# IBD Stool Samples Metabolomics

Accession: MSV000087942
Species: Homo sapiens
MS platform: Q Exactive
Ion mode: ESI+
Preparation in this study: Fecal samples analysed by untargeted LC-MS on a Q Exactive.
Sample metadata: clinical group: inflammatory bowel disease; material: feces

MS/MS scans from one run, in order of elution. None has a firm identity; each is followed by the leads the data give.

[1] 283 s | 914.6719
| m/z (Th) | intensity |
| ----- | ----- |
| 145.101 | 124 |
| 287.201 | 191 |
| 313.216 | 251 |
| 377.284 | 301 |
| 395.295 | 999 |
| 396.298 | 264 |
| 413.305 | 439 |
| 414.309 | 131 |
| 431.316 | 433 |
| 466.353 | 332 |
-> Best ion formula, uncertain: C54H92NO10+. This ion alone may not settle the call. Estimated probability 0.82.
Assigned peaks: m/z 145.101 C11H13+ | m/z 287.201 C19H27O2+ | m/z 313.216 C21H29O2+ | m/z 377.284 C27H37O+ | m/z 395.295 C27H39O2+ | m/z 413.305 C27H41O3+ | m/z 431.316 C27H43O4+ | m/z 466.353 C27H48NO5+

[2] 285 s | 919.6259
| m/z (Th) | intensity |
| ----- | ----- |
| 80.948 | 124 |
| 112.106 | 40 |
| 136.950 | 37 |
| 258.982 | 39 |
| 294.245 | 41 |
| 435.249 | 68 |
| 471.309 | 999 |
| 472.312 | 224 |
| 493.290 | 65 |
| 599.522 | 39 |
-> Likely formula C27H44O5 ([2M+Na]+, ion C54H88NaO10+). This ion alone may not settle the call. Estimated probability 0.76.
Assigned peaks: m/z 471.309 C27H44NaO5+ | m/z 493.290 C38H37+

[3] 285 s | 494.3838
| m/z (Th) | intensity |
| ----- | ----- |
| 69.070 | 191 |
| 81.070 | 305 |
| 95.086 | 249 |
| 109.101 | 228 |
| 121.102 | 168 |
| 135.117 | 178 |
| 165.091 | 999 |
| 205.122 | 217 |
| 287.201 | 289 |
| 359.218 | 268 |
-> Best ion formula, uncertain: C29H52NO5+. Estimated probability 0.55.
Assigned peaks: m/z 69.070 C5H9+ | m/z 81.070 C6H9+ | m/z 95.086 C7H11+ | m/z 109.101 C8H13+ | m/z 121.102 C9H13+ | m/z 135.117 C10H15+ | m/z 165.091 C10H13O2+ | m/z 205.122 C13H17O2+
